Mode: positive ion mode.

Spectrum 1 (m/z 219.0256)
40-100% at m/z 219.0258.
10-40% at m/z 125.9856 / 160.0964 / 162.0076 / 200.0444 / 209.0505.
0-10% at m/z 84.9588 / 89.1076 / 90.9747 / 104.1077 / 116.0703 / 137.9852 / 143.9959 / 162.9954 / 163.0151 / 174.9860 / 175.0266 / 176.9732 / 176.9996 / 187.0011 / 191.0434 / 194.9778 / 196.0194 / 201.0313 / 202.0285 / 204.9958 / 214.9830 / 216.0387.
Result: Not annotated. tR 16 s.

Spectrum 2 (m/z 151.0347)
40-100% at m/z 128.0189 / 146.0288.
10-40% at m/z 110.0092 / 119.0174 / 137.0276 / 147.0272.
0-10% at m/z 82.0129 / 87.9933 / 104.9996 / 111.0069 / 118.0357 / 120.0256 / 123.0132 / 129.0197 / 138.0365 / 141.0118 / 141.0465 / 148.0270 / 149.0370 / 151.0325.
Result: Likely magnesium adduct ion: MgC5H7N2O2+. Confidence 0.56. tR 16 s.

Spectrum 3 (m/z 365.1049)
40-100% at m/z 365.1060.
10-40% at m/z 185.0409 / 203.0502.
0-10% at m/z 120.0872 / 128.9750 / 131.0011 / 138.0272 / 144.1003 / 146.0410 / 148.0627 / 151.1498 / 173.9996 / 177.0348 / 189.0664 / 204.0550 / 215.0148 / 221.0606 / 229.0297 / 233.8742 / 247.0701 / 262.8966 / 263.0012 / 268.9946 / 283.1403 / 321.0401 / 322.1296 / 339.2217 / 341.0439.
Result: Ion formula probably C12H22NaO11+. tR 21 s.

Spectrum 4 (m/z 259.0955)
40-100% at m/z 259.0954 [C15H15O4+ precursor].
10-40% at m/z 227.0689 [C14H11O3+] / 229.0462.
0-10% at m/z 85.0274 [C4H5O2+] / 111.0248 / 127.0354 / 130.0502 / 131.0511 / 176.9795 / 186.0307 / 189.0527 [C11H9O3+] / 190.9590 / 200.0417 / 201.0524 / 204.0397 / 205.0498 [C11H9O4+] / 209.0010 / 212.9655 / 217.0490 [C12H9O4+] / 217.0825 / 218.8358 / 226.0636 / 229.0860 [C14H13O3+] / 230.0535 / 236.9873 / 243.0640 [C14H11O4+] / 243.1027 / 244.0714.
Result: Ion formula probably C15H15O4+. Confidence 0.85. tR 22 s.

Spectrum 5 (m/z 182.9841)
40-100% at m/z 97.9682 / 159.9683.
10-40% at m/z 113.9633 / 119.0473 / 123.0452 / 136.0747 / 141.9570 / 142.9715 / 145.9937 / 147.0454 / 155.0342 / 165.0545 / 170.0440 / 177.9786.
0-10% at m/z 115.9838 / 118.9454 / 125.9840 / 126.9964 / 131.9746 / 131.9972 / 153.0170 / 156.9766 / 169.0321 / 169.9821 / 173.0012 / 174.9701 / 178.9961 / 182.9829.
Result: Reads as inorganic or metal-containing ion. A better scan would help confirm this. Confidence 0.78. tR 26 s.

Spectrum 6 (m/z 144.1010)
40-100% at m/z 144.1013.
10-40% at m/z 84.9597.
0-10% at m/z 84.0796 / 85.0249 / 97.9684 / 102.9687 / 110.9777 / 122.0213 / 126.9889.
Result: Ion formula probably C7H14NO2+. A better scan would help confirm this. tR 28 s.

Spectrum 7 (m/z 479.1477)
40-100% at m/z 251.0699.
10-40% at m/z 252.0722 / 269.0763 [C14H14NaO4+].
0-10% at m/z 115.9414 / 124.9957 / 142.0588 / 176.9960 / 213.0239 / 216.0834 / 245.1174 / 251.0059 / 251.0394 / 253.0748 / 270.0404 / 270.0819 / 316.9813 / 369.3125 / 386.0079 / 389.0755 [C24H14NaO4+] / 400.2340 / 416.9059 / 425.8148 / 429.4371 / 429.9782 / 431.3928 / 456.0874 / 465.4003 / 476.2097.
Result: Composition C28H24NaO6+; not identified further. A better scan would help confirm this. Confidence 0.97. tR 30 s.

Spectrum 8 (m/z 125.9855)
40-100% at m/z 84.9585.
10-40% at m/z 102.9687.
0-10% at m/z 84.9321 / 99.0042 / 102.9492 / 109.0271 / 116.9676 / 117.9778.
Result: Likely calcium adduct ion: CaC3H4NO2+. Confidence 0.65. tR 34 s.

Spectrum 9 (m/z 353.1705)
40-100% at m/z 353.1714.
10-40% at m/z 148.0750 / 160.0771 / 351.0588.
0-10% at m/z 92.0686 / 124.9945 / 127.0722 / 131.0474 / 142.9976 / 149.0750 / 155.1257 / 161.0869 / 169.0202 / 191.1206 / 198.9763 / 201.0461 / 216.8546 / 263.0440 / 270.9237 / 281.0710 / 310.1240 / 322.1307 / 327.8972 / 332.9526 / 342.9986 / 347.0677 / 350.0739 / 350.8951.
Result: Composition C17H25N2O6+; not identified further. A better scan would help confirm this. tR 37 s.

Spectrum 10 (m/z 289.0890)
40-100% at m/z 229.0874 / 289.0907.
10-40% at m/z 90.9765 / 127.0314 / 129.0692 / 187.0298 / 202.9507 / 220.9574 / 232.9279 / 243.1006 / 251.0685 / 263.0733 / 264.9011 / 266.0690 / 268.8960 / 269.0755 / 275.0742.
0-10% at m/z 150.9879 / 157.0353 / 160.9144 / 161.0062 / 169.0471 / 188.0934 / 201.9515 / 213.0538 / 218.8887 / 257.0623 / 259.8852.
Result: Composition C10H18NaO8+; not identified further. A better scan would help confirm this. tR 38 s.

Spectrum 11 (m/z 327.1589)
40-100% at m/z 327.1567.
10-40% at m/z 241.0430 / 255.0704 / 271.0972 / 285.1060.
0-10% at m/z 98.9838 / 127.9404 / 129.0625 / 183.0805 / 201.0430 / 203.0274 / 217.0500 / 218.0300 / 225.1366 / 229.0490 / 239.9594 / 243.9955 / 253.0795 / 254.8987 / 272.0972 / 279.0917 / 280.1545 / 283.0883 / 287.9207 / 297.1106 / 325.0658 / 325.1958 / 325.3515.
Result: Ion formula probably C20H23O4+. tR 39 s.

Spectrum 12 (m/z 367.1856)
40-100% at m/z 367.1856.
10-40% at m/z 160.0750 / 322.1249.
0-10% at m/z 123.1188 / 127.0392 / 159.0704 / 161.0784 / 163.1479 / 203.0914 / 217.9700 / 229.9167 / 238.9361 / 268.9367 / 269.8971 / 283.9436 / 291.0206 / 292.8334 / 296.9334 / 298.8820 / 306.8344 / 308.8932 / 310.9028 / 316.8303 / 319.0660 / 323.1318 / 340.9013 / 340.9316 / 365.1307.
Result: Composition C18H27N2O6+; not identified further. A better scan would help confirm this. tR 42 s.

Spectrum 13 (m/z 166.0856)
40-100% at m/z 120.0799 [C8H10N+ phenylalanine immonium] / 166.0856 [C9H12NO2+ precursor].
0-10% at m/z 84.9592 / 121.0832 / 125.9842 / 143.9959 / 149.0587 [C9H9O2+] / 162.0095.
Result: Likely Phenylalanine, NC(Cc1ccccc1)C(=O)O (C9H11NO2, [M+H]+). A better scan would help confirm this. Confidence 0.81. tR 45 s.
Possible structures for C9H11NO2 [M+H]+ (probability): Phenylalanine, NC(Cc1ccccc1)C(=O)O: 81% | none of these: 19%

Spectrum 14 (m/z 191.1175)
40-100% at m/z 160.0755 [C10H10NO+] / 191.1154.
10-40% at m/z 148.0753 [C9H10NO+] / 161.0788.
0-10% at m/z 84.9601 / 133.0585 / 143.9942 / 144.9642 / 167.9772 / 168.9275 / 179.0495 / 183.0334 / 186.0660.
Result: Likely formula C11H14N2O ([M+H]+, ion C11H15N2O+). A better scan would help confirm this. Confidence 0.93. tR 47 s.
Possible structures for C11H14N2O [M+H]+ (probability): N-Methylserotonin, CNCCc1c[nH]c2ccc(O)cc12: 22% | Norpsilocin, CNCCc1c[nH]c2cccc(O)c12: 6% | alline, CN1CCC2(O)c3ccccc3NC12: 4% | none of these: 68%

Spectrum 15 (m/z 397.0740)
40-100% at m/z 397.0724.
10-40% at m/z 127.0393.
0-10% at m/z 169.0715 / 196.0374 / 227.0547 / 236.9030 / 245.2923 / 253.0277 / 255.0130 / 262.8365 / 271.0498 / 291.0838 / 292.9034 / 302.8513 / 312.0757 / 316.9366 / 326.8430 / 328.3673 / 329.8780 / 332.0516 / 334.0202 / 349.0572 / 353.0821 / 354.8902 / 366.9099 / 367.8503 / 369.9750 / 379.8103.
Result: Ion formula probably C15H18NaO11+. This ion alone may not settle the call. tR 55 s.

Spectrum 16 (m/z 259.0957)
40-100% at m/z 259.0958 [C15H15O4+ precursor].
10-40% at m/z 229.0496 [C13H9O4+].
0-10% at m/z 133.9768 / 142.9814 / 145.0650 [C10H9O+] / 158.0658 / 161.0607 [C10H9O2+] / 171.0811 [C12H11O+] / 177.0568 / 181.9756 / 189.0553 [C11H9O3+] / 196.9877 / 203.0361 / 204.0361 / 205.0472 / 212.9176 / 213.0054 / 213.0520 / 215.0291 / 217.0476 [C12H9O4+] / 217.0861 [C13H13O3+] / 227.0715 [C14H11O3+] / 230.0518 / 234.9411 / 237.9482 / 243.1006 / 244.0720 / 252.9618.
Result: Likely formula C15H14O4 ([M+H]+, ion C15H15O4+). Confidence 0.79. tR 57 s.

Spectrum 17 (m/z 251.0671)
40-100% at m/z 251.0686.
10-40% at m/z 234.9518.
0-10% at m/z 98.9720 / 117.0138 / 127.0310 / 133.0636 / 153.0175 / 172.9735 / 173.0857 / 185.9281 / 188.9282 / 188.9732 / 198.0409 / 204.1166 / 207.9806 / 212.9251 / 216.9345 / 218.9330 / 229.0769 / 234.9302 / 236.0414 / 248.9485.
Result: Ion formula probably C14H12NaO3+. This ion alone may not settle the call. tR 59 s.

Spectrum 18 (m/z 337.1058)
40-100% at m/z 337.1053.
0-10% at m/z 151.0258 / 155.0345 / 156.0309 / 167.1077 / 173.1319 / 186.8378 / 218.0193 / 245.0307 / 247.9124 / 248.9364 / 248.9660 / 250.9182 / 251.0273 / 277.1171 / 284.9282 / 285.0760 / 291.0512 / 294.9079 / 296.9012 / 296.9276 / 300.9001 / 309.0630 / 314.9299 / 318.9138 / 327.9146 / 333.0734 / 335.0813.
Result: Ion formula probably C18H18NaO5+. This ion alone may not settle the call. tR 64 s.

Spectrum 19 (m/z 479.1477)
40-100% at m/z 251.0681.
10-40% at m/z 252.0706 / 269.0778 [C14H14NaO4+].
0-10% at m/z 136.0075 / 230.9262 / 250.9692 / 251.0039 / 258.0249 / 270.0869 / 292.1014 / 315.7625 / 330.2775 / 371.9385 / 408.8677 / 414.8792 / 415.9342 / 419.7961 / 433.0378.
Result: Composition C28H24NaO6+; not identified further. A better scan would help confirm this. Confidence 0.97. tR 65 s.

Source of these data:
Organism: Citrus sinensis
Instrument: maXis 4G
Preparation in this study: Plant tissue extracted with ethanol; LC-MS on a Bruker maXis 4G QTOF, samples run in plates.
Sample: strain: Valencia; health: Unclassified; genotype: rootstock: Swingle; hlb disease rating: 3; material: Budwood
Study: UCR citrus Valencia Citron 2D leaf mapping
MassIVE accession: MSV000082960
